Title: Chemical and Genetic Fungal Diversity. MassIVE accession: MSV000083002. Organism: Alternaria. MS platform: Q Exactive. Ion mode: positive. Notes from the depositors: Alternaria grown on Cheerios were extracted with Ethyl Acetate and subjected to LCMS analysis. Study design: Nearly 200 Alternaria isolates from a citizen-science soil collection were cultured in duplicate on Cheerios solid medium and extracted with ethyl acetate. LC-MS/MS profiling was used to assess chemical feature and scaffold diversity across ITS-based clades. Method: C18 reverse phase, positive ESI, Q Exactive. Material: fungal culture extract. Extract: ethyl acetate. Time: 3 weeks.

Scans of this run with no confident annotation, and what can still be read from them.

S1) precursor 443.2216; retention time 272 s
tall [over 30%]: [443.2213 [C16H32N6NaO7+ (precursor)]]
medium [10 to 30%]: [381.1848 [C14H26N6NaO5+ (loss of C2H6O2)] 413.2110 [C15H30N6NaO6+ (loss of CH2O)]]
short [up to 10%]: [177.0880 207.0986 383.2009 [C14H28N6NaO5+ (loss of C2H4O2)] 351.1743 [C13H24N6NaO4+ (loss of C3H8O3)] 337.1583 [C12H22N6NaO4+ (loss of C4H10O3)] 81.0698 [C6H9+] 150.0545 [C8H8NO2+] 382.1888 123.0801 [C8H11O+] 425.2657 285.1848 95.0854 [C7H11+] 414.2127 349.1597 294.1157 407.2566 114.0548 [C5H8NO2+] 59.0493 [C3H7O+] 283.1454 183.1016 [C10H15O3+] 123.0438 [C7H7O2+] 99.0802 [C6H11O+] 156.0653 139.0386 165.0900 121.1008 259.0604 93.0695 169.0489 86.0963 139.1115 109.1011 153.0406]
Annotation: [M+Na]+ of C16H32N6O7; a weak lead is COCOCN(COC)c1nc(N(COC)COC)nc(N(COC)COC)n1 or something close to it. Likely class: Organonitrogen compounds. (p = 0.51).
Ranked candidates for C16H32N6O7 [M+Na]+: COCOCN(COC)c1nc(N(COC)COC)nc(N(COC)COC)n1 27% | COCN(COC)c1nc(N(COC)COC)nc(N(COC)COCCO)n1 (in silico) 12% | something else 61%

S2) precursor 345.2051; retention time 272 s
tall [over 30%]: [177.0881 345.2059 [C21H29O4+ (precursor)] 207.0986 85.0283 [C4H5O2+] 81.0698 [C6H9+] 163.0725 327.1940 [C21H27O3+ (loss of H2O)] 95.0854 [C7H11+]]
medium [10 to 30%]: [83.0490 [C5H7O+] 145.1010 [C11H13+] 107.0854 [C8H11+] 159.1165 [C12H15+ (loss of C9H14O4)] 69.0699 [C5H9+] 133.1009 [C10H13+] 93.0698 [C7H9+] 109.1011 [C8H13+] 291.1974 221.1154 83.0854 [C6H11+] 121.1009 171.1164 [C13H15+ (loss of C8H14O4)] 119.0854 [C9H11+] 309.1798 105.0697 [C8H9+] 157.1006 [C12H13+ (loss of C9H16O4)] 273.1849 [C18H25O2+ (loss of C3H4O2)] 67.0543 [C5H7+] 147.1165 [C11H15+ (loss of C10H14O4)] 187.1480 [C14H19+ (loss of C7H10O4)] 95.0490 [C6H7O+] 131.0854 [C10H11+] 79.0541 [C6H7+] 213.1637 [C16H21+ (loss of C5H8O4)] 111.0802 [C7H11O+] 137.0961 [C9H13O+] 125.0959 [C8H13O+]]
Annotation: The ion is C21H29O4+. (p = 1.00)

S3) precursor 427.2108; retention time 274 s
tall [over 30%]: [218.1170 427.2101 [C25H31O6+ (precursor)] 95.0854 [C7H11+] 123.0802 [C8H11O+]]
medium [10 to 30%]: [281.1501 367.1882 81.0698 [C6H9+] 93.0697 [C7H9+] 404.0782 123.0439 [C7H7O2+] 217.1221 [C14H17O2+] 349.1759 409.1997 [C25H29O5+ (loss of H2O)] 121.0646 [C8H9O+] 386.0671 199.1115 [C14H15O+] 189.1271 [C13H17O+] 109.0647 [C7H9O+] 173.0957 [C12H13O+] 175.1113 [C12H15O+] 151.0750 [C9H11O2+] 67.0543 [C5H7+] 321.1844 [C22H25O2+ (loss of C3H6O4)] 119.0853 [C9H11+] 107.0853 [C8H11+] 264.9794 229.1220 [C15H17O2+ (loss of C10H14O4)] 171.1163 [C13H15+] 259.1312 137.0458 176.0699 385.1945 145.1010 [C11H13+] 109.1009 [C8H13+] 157.1005 [C12H13+] 391.1892 [C25H27O4+ (loss of 2 H2O)]]
Annotation: Tentative composition C25H31O6+. (p = 0.63)

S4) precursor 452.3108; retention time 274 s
tall [over 30%]: [100.1119 [C6H14N+] 212.1277 [C11H18NO3+] 184.1329 [C10H18NO2+]]
medium [10 to 30%]: [70.0650 [C4H8N+] 452.3112 [C24H42N3O5+ (precursor)]]
short [up to 10%]: [213.1311 101.1151 325.2115 185.1363 69.0698 297.2164]
Annotation: C24H42N3O5+; most likely C24H41N3O5 as [M+H]+. No structure assigned. Likely class: Peptidomimetics. (p = 0.81)

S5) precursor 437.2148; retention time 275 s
tall [over 30%]: [437.2147 [C22H30N4NaO4+ (precursor)]]
medium [10 to 30%]: [86.0962 [C5H12N+] 212.1277 [C11H18NO3+]]
short [up to 10%]: [184.1328 [C10H18NO2+] 401.1937 70.0650 [C4H8N+] 211.0838 [C11H12N2NaO+] 419.2041 [C22H28N4NaO3+ (loss of H2O)] 409.2200 [C21H30N4NaO3+ (loss of CO)] 380.1566 [C19H23N3NaO4+ (loss of C3H7N)] 325.2119 402.1966 378.2611 297.2164 100.1120 379.2118 323.1466]
Annotation: [M+Na]+ of C22H30N4O4; probably Tentoxin, CC(C)CC1NC(=O)C(C)N(C)C(=O)CNC(=O)C(=Cc2ccccc2)N(C)C1=O or a near isomer. Likely class: Carboxylic acids and derivatives. (p = 0.81).
Ranked candidates for C22H30N4O4 [M+Na]+: Tentoxin, CC(C)CC1NC(=O)C(C)N(C)C(=O)CNC(=O)C(=Cc2ccccc2)N(C)C1=O 81% | something else 19%

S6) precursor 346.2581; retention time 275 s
tall [over 30%]: [329.2103 109.1010 [C8H13+] 189.1635 [C14H21+ (loss of C4H15NO5)] 221.1167 141.0544 [C7H9O3+] 123.0439 [C7H7O2+] 81.0698 [C6H9+] 119.0853 [C9H11+] 95.0854 [C7H11+] 311.1989 95.0490 [C6H7O+] 147.1165 [C11H15+ (loss of C7H21NO5)] 121.1010 275.2008 [C18H27O2+ (loss of H9NO3)] 133.1010 [C10H13+]]
medium [10 to 30%]: [107.0854 [C8H11+] 145.1010 [C11H13+] 203.1064 187.1477 [C14H19+ (loss of C4H17NO5)] 93.0697 [C7H9+] 105.0698 [C8H9+] 329.0836 293.2112 [C18H29O3+ (loss of 2 H2O + NH3)] 135.1166 [C10H15+] 159.1165 [C12H15+ (loss of C6H21NO5)] 123.1166 [C9H15+] 185.0959 [C13H13O+ (loss of C5H23NO4)] 67.0542 [C5H7+] 249.0211 69.0698 [C5H9+] 83.0854 [C6H11+] 175.1113 [C12H15O+ (loss of C6H21NO4)] 127.1114 [C8H15O+] 157.1008 [C12H13+ (loss of C6H23NO5)] 71.0491 [C4H7O+] 293.1876]
Annotation: C18H36NO5+; most likely C18H32O5 as [M+NH4]+. No structure assigned. (p = 0.91)

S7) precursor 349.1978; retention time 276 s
tall [over 30%]: [349.1977 [C18H30NaO5+ (precursor)]]
medium [10 to 30%]: [331.1873 [C18H28NaO4+ (loss of H2O)]]
short [up to 10%]: [109.1010 [C8H13+] 173.1170 [C9H17O3+ (loss of C9H13NaO2)] 81.0697 [C6H9+] 277.2158 95.0854 [C7H11+] 67.0542 [C5H7+] 195.1374 [C12H19O2+ (loss of C6H11NaO3)] 332.1908 107.0854 [C8H11+] 93.0697 [C7H9+] 330.2136 149.1324 [C11H17+] 123.0439 [C7H7O2+] 133.1010 [C10H13+] 135.1166 [C10H15+] 125.0959 [C8H13O+] 155.1062 [C9H15O2+ (loss of C9H15NaO3)] 121.1010 295.2288 99.0803 [C6H11O+] 83.0854 [C6H11+] 69.0698 [C5H9+] 147.1163 [C11H15+] 141.0544 [C7H9O3+] 331.2217 119.0855 [C9H11+] 221.1167 [C13H17O3+ (loss of C5H13NaO2)] 95.0490 [C6H7O+] 213.1479 [C12H21O3+ (loss of C6H9NaO2)] 79.0542 [C6H7+] 189.1113 [C9H17O4+ (loss of C9H13NaO)] 97.1010 [C7H13+] 55.0544 [C4H7+] 159.1165 [C12H15+ (loss of C6H15NaO5)]]
Annotation: Tentative composition C18H30NaO5+. (p = 0.83)

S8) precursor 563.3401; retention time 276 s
tall [over 30%]: [365.2036 460.2772 [C23H39N3NaO5+ (loss of C4H9NO2)] 563.3404 [C27H48N4NaO7+ (precursor)]]
medium [10 to 30%]: [478.2876 [C23H41N3NaO6+ (loss of C4H7NO)] 252.1200 [C11H19NNaO4+] 416.2875 [C22H39N3NaO3+ (loss of C5H9NO4)] 362.2043 [C17H29N3NaO4+] 461.2803 251.1362 [C11H20N2NaO3+]]
short [up to 10%]: [366.2070 86.0963 [C5H12N+] 351.1881 [C16H28N2NaO5+] 212.1277 [C11H18NO3+] 319.1980 234.1094 [C11H17NNaO3+] 184.1330 [C10H18NO2+] 479.2903 474.2931 100.1120 376.2206]
Annotation: C27H48N4NaO7+; most likely C27H48N4O7 as [M+Na]+. No structure assigned. (p = 0.81)
